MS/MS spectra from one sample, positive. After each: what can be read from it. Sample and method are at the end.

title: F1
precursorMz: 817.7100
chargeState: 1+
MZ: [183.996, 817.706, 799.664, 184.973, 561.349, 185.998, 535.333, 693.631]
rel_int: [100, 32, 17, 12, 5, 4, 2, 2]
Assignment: The ion is C47H98N2O6P+. A better scan would help confirm this. tR 1475 s.

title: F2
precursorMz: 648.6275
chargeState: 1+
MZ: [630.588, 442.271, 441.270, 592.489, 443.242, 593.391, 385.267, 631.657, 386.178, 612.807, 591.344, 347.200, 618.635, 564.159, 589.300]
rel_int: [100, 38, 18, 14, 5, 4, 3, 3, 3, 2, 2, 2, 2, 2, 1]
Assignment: Tentative composition C42H82NO3+. A better scan would help confirm this. tR 1479 s.

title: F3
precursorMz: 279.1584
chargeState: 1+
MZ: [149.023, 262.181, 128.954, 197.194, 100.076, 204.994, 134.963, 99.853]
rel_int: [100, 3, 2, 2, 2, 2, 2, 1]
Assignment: Ion C16H23O4+, likely [M+H]+ of C16H22O4; structure open. Likely class: Benzene and substituted derivatives. tR 1481 s.
Annotated peaks: m/z 149.023 C8H5O3+
Possible structures for C16H22O4 [M+H]+ (probability): Dibutyl phthalate, CCCCOC(=O)c1ccccc1C(=O)OCCCC 30%; Diisobutyl phthalate, CC(C)COC(=O)c1ccccc1C(=O)OCC(C)C 11%; MEHP, CCCCC(CC)COC(=O)c1ccccc1C(=O)O 7%; Octyl hydrogen phthalate, CCCCCCCCOC(=O)c1ccccc1C(=O)O 5%; none of these 47%

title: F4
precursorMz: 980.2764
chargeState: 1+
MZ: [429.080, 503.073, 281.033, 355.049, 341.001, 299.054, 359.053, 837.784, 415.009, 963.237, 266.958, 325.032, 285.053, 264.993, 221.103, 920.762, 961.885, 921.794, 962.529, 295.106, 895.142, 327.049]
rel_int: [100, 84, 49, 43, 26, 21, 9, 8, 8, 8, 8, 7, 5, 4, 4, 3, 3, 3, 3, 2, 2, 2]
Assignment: Likely siloxane background ion. A better scan would help confirm this. tR 1482 s.

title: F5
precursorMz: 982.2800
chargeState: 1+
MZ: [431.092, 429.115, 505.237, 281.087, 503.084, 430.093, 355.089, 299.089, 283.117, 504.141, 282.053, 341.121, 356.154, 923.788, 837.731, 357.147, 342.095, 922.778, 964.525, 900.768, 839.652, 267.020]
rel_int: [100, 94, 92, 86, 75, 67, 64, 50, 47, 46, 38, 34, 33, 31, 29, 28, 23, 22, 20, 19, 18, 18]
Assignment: Tentative composition C43H52NO25+. tR 1483 s.
Annotated peaks: m/z 267.020 C4H11O13+; m/z 281.087 C10H17O9+; m/z 282.053 C16H10O5+•; m/z 283.117 C14H19O6+; m/z 342.095 C15H18O9+•; m/z 355.089 C15H17NO9+•; m/z 356.154 C13H26NO10+; m/z 357.147 C24H21O3+; m/z 430.093 C24H16NO7+; m/z 431.092 C28H15O5+; m/z 504.141 C13H30NO19+; m/z 505.237 C34H33O4+

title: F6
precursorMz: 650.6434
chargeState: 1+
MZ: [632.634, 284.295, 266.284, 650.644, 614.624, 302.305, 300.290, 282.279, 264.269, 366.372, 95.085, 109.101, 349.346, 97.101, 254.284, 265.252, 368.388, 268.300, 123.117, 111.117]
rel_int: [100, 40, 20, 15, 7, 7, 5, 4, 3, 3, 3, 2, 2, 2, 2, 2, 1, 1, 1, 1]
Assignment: Tentatively the lipid Cer 42:1;O2 (C42H83NO3, [M+H]+). tR 1486 s.
Annotated peaks: m/z 266.284 C18H36N+; m/z 284.295 C18H38NO+; m/z 300.290 C18H38NO2+; m/z 302.305 C18H40NO2+; m/z 614.624 C42H80NO+ (2 H2O lost); m/z 632.634 C42H82NO2+ (H2O lost); m/z 650.644 C42H84NO3+ (precursor)

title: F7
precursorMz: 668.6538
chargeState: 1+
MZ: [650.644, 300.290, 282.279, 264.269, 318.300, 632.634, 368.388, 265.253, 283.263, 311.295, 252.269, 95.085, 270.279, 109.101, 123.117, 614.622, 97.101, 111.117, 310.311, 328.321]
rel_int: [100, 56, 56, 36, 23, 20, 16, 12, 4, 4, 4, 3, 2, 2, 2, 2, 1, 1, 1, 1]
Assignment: Likely the lipid Cer 42:0;O3 (C42H85NO4, [M+H]+). tR 1490 s.
Annotated peaks: m/z 264.269 C18H34N+; m/z 265.253 C18H33O+; m/z 282.279 C18H36NO+; m/z 283.263 C18H35O2+; m/z 300.290 C18H38NO2+; m/z 311.295 C20H39O2+; m/z 318.300 C18H40NO3+; m/z 368.388 C24H50NO+; m/z 632.634 C42H82NO2+ (2 H2O lost); m/z 650.644 C42H84NO3+ (H2O lost)

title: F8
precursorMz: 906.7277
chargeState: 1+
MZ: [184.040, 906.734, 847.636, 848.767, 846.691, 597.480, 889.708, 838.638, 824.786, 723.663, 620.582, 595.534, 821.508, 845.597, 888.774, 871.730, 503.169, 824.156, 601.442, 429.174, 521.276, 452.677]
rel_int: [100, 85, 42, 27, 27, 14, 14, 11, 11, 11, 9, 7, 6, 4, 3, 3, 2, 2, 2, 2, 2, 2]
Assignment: Tentative composition C54H101NO7P+. A better scan would help confirm this. tR 1492 s.

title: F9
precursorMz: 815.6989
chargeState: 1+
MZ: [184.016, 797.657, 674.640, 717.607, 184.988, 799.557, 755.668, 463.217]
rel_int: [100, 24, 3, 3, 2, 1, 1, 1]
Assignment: Tentatively the lipid SM 42:1;O2 (C47H95N2O6P, [M+H]+). A better scan would help confirm this. tR 1494 s.
Annotated peaks: m/z 184.016 C7H7NO3P+

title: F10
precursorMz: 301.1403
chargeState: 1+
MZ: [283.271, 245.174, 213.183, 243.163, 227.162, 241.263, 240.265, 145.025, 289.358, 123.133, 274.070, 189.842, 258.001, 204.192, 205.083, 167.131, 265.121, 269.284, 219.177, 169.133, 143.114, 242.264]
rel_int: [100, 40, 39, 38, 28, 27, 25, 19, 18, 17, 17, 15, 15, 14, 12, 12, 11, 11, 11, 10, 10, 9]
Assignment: The ion is C16H22NaO4+. Another ion of the same compound would help confirm this. tR 1499 s.

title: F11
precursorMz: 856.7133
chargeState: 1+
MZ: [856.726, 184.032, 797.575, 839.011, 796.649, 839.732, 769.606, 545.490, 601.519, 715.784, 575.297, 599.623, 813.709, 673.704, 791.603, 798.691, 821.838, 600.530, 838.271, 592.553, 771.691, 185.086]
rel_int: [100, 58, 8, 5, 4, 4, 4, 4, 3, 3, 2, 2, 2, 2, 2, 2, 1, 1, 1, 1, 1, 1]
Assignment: Likely the lipid PC O-42:2 (C50H98NO7P, [M+H]+). A better scan would help confirm this. tR 1501 s.

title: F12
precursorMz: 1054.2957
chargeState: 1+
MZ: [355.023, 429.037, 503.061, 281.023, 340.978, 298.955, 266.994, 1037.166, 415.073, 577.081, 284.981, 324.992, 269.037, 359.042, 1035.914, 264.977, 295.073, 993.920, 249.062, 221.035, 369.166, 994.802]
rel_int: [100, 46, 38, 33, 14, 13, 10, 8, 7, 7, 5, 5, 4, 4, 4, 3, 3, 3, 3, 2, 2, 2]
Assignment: Likely siloxane background ion. A better scan would help confirm this. tR 1509 s.

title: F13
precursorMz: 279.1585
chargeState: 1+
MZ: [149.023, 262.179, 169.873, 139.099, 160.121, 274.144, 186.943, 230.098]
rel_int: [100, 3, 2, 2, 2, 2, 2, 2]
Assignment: Ion C16H23O4+, likely [M+H]+ of C16H22O4; structure open. Likely class: Benzene and substituted derivatives. tR 1510 s.
Annotated peaks: m/z 149.023 C8H5O3+
Possible structures for C16H22O4 [M+H]+ (probability): Dibutyl phthalate, CCCCOC(=O)c1ccccc1C(=O)OCCCC 29%; Diisobutyl phthalate, CC(C)COC(=O)c1ccccc1C(=O)OCC(C)C 8%; Octyl hydrogen phthalate, CCCCCCCCOC(=O)c1ccccc1C(=O)O 6%; MEHP, CCCCC(CC)COC(=O)c1ccccc1C(=O)O 6%; none of these 51%

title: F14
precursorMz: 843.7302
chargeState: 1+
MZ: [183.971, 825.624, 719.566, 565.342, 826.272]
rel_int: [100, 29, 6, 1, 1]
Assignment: Tentative composition C49H100N2O6P+. A better scan would help confirm this. Much of the strong signal is not assigned to this ion. tR 1512 s.

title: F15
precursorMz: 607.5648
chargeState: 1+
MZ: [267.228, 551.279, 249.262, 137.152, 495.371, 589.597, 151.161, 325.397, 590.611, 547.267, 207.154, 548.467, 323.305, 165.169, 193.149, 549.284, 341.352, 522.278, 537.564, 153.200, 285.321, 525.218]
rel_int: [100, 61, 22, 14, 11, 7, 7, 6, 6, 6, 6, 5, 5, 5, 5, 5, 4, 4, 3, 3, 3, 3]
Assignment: The ion is C39H75O4+. A better scan would help confirm this. tR 1512 s.

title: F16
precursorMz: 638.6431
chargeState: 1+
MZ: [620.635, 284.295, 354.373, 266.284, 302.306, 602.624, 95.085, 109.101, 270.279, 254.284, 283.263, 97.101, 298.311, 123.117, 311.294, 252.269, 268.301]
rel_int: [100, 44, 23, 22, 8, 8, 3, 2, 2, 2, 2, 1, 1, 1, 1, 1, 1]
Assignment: Likely the lipid Cer 41:0;O2 (C41H83NO3, [M+H]+). tR 1515 s.
Annotated peaks: m/z 266.284 C18H36N+; m/z 284.295 C18H38NO+; m/z 302.306 C18H40NO2+; m/z 354.373 C23H48NO+; m/z 602.624 C41H80NO+ (2 H2O lost); m/z 620.635 C41H82NO2+ (H2O lost)

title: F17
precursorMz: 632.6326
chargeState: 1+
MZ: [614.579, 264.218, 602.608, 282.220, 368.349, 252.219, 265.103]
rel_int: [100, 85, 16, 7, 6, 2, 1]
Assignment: Tentative composition C42H82NO2+. A better scan would help confirm this. Much of the strong signal is not assigned to this ion. tR 1518 s.

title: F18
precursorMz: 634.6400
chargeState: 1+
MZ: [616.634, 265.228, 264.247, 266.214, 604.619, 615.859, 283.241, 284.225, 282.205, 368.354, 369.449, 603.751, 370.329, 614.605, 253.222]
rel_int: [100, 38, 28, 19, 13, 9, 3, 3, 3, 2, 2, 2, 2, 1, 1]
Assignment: Tentative composition C42H82NO2+. What was isolated is the M+2 isotope of that ion. tR 1520 s.

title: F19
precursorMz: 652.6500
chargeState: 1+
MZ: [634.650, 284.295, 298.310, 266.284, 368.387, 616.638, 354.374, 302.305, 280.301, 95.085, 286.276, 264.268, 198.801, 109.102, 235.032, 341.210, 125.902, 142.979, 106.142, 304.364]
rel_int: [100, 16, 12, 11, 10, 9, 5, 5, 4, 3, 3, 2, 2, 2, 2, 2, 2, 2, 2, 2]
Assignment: Tentative composition C42H84NO3+. What was isolated is the M+2 isotope of that ion. tR 1523 s.

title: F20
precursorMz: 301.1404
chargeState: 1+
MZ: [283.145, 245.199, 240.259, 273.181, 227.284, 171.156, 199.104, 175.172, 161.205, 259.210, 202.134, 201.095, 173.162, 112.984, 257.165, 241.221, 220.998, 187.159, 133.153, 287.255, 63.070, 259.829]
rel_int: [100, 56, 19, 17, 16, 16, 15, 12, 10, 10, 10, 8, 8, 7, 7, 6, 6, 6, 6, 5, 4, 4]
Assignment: The ion is C16H22NaO4+. Another ion of the same compound would help confirm this. tR 1524 s.

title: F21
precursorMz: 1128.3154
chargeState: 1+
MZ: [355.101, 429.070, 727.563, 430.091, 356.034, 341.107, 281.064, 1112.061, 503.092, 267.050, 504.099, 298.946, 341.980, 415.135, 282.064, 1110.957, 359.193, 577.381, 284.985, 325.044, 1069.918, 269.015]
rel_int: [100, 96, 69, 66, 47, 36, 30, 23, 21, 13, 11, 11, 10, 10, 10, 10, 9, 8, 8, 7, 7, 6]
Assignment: Likely siloxane background ion. A better scan would help confirm this. tR 1534 s.

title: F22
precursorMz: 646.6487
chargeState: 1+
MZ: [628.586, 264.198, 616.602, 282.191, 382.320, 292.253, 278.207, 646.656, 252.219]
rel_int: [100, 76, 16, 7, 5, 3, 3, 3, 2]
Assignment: The ion is C43H84NO2+. A better scan would help confirm this. Much of the strong signal is not assigned to this ion. tR 1541 s.

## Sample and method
Organism: Homo sapiens
Mass spectrometer: LTQ Velos ETD
Method: LC-MS/MS lipidomics, positive mode
Material: blood plasma
Clinical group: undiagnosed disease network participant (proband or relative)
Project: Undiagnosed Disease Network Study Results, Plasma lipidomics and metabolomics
